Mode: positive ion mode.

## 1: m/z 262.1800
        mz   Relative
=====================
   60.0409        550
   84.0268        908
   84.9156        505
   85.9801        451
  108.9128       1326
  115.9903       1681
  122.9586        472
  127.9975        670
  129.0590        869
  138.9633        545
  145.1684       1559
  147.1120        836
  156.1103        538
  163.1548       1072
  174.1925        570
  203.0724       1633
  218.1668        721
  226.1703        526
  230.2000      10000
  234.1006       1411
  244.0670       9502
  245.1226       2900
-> Formula: undetermined. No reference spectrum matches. Retention 236 s.

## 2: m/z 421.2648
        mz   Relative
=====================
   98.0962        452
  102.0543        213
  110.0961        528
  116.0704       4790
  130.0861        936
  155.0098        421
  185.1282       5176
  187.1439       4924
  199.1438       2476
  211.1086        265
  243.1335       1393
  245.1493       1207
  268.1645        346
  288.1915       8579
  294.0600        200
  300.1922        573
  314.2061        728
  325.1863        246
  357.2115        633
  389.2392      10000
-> Precursor loses CH4O to 389.2392. Small ions: 116.0704 C5H10NO2+, 110.0961 C7H12N+. Candidate ion formulas, none certain: C18H37N4O7+ 0.35. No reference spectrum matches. Retention 248 s.

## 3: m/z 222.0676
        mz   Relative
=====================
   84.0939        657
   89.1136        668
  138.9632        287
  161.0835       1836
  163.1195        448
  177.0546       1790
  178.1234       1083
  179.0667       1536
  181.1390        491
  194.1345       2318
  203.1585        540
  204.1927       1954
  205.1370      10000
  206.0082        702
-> Tentative composition C12H13ClNO+. This scan alone may not settle the call. Some main peaks are unassigned, so the spectrum may be mixed. Retention 257 s.

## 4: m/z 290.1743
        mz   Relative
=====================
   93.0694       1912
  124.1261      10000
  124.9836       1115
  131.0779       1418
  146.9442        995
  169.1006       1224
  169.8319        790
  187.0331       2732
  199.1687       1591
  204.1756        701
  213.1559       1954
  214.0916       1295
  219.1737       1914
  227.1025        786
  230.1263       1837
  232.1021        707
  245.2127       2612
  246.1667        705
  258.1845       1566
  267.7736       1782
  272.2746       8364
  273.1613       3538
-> Tentative composition C17H24NO3+. Some main peaks are unassigned, so the spectrum may be mixed. Retention 259 s.

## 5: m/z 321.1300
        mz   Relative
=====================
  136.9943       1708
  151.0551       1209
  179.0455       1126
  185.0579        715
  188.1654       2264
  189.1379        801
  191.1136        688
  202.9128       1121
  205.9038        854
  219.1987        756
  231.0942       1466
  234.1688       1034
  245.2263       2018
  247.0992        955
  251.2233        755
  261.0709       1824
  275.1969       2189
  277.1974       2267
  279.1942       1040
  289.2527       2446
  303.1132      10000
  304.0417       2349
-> Tentative composition C15H22NaO6+. This scan alone may not settle the call. Some main peaks are unassigned, so the spectrum may be mixed. Retention 264 s.

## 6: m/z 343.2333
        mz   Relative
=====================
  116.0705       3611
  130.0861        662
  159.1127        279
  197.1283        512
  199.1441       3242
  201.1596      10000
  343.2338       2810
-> Candidate ion formulas, none certain: C16H31N4O4+ 0.70. The first would be C16H30N4O4 as [M+H]+. Assuming C16H31N4O4+: fragment formulas: 201.1596 C10H21N2O2+, 199.1441 C10H19N2O2+, 197.1283 C10H17N2O2+, 130.0861 C6H12NO2+, 116.0705 C5H10NO2+. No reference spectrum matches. Retention 270 s.

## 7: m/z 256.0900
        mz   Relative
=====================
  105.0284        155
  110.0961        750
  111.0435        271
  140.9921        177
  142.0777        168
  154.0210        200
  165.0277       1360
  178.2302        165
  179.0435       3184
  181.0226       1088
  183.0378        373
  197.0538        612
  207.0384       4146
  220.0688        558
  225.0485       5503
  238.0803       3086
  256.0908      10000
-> Precursor loses H2O to 238.0803, CH5N to 225.0485, 2 H2O to 220.0688, C3H9NO2 to 165.0277. Candidate ion formulas, none certain: C8H15N3NaO5+ 0.08. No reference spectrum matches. Retention 298 s.

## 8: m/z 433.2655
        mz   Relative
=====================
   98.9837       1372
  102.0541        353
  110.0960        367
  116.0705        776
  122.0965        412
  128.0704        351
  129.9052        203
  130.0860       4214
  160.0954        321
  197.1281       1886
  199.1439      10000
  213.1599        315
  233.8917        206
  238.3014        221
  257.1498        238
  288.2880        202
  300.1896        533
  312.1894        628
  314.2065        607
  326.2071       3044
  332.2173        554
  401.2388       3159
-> Precursor loses CH4O to 401.2388. Small ions: 116.0705 C5H10NO2+. Formula: undetermined. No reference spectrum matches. Retention 314 s.

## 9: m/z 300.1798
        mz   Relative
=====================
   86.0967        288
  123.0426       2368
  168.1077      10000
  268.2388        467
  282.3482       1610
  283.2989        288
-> Tentative composition C15H26NO5+. This scan alone may not settle the call. Some main peaks are unassigned, so the spectrum may be mixed. Retention 316 s.

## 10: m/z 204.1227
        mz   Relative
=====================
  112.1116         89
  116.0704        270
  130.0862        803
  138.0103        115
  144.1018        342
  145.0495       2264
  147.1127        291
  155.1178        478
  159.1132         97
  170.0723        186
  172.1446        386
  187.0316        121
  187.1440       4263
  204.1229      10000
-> Precursor loses C3H9N to 145.0495. Small ions: 155.1178 C8H15N2O+, 147.1127 C6H15N2O2+, 144.1018 C7H14NO2+, 130.0862 C6H12NO2+, 116.0704 C5H10NO2+. Formula: undetermined. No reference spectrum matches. Retention 322 s.

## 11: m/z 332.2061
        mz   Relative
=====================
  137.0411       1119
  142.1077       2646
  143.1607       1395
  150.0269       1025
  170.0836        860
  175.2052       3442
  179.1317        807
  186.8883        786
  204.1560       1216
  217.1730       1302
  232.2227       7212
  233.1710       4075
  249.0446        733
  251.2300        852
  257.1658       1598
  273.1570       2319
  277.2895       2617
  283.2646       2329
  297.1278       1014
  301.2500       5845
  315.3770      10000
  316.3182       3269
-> Tentative composition C16H30NO6+. This scan alone may not settle the call. Some main peaks are unassigned, so the spectrum may be mixed. Retention 327 s.

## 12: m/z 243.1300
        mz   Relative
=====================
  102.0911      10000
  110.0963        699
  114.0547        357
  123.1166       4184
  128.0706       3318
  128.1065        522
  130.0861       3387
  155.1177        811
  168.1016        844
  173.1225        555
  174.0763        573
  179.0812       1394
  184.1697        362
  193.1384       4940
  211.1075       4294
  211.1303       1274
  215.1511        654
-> Formula: undetermined. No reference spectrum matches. Retention 328 s.

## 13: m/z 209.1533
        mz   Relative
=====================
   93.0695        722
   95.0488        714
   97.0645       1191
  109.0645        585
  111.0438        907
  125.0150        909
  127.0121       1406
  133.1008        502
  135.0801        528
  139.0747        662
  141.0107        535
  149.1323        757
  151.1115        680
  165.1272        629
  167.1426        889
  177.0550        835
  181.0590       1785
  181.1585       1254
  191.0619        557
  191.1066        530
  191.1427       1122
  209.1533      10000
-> The ion is C13H21O2+. Confidence 1.00. Retention 331 s.
Peak assignments: m/z 209.1533 C13H21O2+ (precursor); m/z 191.1427 C13H19O+ (loss of H2O); m/z 181.1585 C12H21O+ (loss of CO); m/z 167.1426 C11H19O+ (loss of C2H2O); m/z 165.1272 C11H17O+ (loss of C2H4O); m/z 151.1115 C10H15O+ (loss of C3H6O); m/z 149.1323 C11H17+ (loss of C2H4O2); m/z 139.0747 C8H11O2+ (loss of C5H10); m/z 135.0801 C9H11O+ (loss of C4H10O); m/z 133.1008 C10H13+ (loss of C3H8O2); m/z 111.0438 C6H7O2+ (loss of C7H14); m/z 109.0645 C7H9O+; m/z 97.0645 C6H9O+; m/z 95.0488 C6H7O+; m/z 93.0695 C7H9+
Structure candidates for C13H20O2 [M+H]+, most likely first: CC(=O)C=CC12OC1(C)CCCC2(C)C: 0.34; 2,2,3,3,5-pentamethyl-6,7-dihydro-5H-1-benzofuran-4-one, CC1CCC2=C(C1=O)C(C)(C)C(C)(C)O2: 0.05; other: 0.61

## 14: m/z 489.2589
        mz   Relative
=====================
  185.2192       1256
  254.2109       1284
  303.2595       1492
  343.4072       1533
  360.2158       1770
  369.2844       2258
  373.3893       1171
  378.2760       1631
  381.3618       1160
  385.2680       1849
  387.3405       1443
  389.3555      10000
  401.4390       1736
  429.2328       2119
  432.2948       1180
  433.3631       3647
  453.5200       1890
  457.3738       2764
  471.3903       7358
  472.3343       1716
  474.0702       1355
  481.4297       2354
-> Precursor loses C5H7NO3 to 360.2158. Formula: undetermined. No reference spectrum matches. Retention 334 s.

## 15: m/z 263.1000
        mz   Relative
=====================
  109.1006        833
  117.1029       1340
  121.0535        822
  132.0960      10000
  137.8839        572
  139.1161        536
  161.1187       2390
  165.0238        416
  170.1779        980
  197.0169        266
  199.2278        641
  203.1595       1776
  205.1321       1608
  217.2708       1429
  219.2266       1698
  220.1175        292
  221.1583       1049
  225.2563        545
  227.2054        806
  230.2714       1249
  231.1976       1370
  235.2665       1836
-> Small ions: 117.1029 C5H13N2O+, 109.1006 C8H13+. Formula: undetermined. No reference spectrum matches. Retention 336 s.

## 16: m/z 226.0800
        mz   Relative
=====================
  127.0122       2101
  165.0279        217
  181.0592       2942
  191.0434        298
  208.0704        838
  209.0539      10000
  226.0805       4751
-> Tentative composition C12H15ClNO+. The selected precursor is its M+2 isotope peak. Retention 338 s.

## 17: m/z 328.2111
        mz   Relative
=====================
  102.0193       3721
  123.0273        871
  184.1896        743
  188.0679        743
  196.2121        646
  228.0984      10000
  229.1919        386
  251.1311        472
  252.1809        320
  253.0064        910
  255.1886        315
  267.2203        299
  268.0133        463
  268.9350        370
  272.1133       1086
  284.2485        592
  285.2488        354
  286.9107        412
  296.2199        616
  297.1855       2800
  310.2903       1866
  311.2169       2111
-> Tentative composition C17H30NO5+. Confidence 0.53. Retention 343 s.
Peak assignments: m/z 228.0984 C11H16O5+•; m/z 102.0193 C3H4NO3+

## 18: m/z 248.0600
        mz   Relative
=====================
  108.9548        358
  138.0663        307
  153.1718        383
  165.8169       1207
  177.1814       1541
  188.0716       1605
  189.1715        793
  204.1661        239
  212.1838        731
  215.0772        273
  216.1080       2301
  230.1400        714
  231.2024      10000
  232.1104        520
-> Tentative composition C11H16Cl2NO+. Some main peaks are unassigned, so the spectrum may be mixed. Retention 361 s.

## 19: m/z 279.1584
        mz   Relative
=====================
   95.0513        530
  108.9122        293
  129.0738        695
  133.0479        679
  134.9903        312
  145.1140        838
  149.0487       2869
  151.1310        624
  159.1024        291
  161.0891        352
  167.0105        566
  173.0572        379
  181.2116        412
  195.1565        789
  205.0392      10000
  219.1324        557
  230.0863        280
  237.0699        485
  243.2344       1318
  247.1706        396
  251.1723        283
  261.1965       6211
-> The ion is C16H23O4+. This scan alone may not settle the call. Some main peaks are unassigned, so the spectrum may be mixed. Retention 362 s.

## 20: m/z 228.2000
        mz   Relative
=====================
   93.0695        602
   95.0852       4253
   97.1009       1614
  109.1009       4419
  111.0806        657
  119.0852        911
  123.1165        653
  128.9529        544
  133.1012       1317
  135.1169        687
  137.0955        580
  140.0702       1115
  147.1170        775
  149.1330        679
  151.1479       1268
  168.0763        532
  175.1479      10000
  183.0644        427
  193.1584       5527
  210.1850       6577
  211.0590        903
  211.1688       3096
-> Formula: undetermined. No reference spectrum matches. Retention 375 s.

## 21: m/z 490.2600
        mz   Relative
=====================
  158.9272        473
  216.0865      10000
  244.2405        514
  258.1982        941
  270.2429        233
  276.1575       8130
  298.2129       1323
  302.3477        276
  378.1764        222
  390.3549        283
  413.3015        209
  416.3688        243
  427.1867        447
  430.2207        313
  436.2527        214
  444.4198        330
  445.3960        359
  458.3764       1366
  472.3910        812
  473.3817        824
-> Candidate ion formulas, none certain: C27H40NO5S+ 0.16. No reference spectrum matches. Retention 394 s.

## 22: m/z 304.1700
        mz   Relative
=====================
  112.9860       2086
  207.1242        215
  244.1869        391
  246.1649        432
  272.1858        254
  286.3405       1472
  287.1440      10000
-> Precursor loses NH3 to 287.1440. Candidate ion formulas, none certain: C21H22NO+ 0.22. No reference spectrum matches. Retention 398 s.

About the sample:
Organism or sample type: Papio anubis
MS platform: LTQ Orbitrap Velos (Thermo Scientific)
Preparation in this study: Lipid extraction from fetal left ventricle tissue; nanoACQUITY UPLC HSS T3 reverse-phase column, positive ESI, LTQ Orbitrap Velos, m/z 200-2000.
Material: fetal cardiac tissue
Study: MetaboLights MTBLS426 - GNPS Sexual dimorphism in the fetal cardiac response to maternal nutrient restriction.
